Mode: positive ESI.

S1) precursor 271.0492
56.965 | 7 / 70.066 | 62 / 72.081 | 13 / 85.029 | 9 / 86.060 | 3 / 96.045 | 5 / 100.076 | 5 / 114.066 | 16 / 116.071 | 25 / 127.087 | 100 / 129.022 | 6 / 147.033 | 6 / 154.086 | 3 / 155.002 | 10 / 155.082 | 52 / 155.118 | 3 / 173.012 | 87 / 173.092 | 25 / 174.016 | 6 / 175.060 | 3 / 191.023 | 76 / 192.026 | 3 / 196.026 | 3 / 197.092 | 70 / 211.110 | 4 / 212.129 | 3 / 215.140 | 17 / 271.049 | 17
Formula candidates: C9H11N4O4S+, score 0.49. By mass alone: 155.082 C7H11N2O2+, 127.087 C6H11N2O+, 116.071 C5H10NO2+, 100.076 C5H10NO+, 96.045 C5H6NO+, 85.029 C4H5O2+, 70.066 C4H8N+. Often a marker: 70.066 (proline immonium); isomers are possible. Retention 31 s.

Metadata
Organism: Homo sapiens
Acquired on: Q Exactive
Method: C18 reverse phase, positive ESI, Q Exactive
Time: day 5
Material: feces
Extract: ethanol-water (9:1)
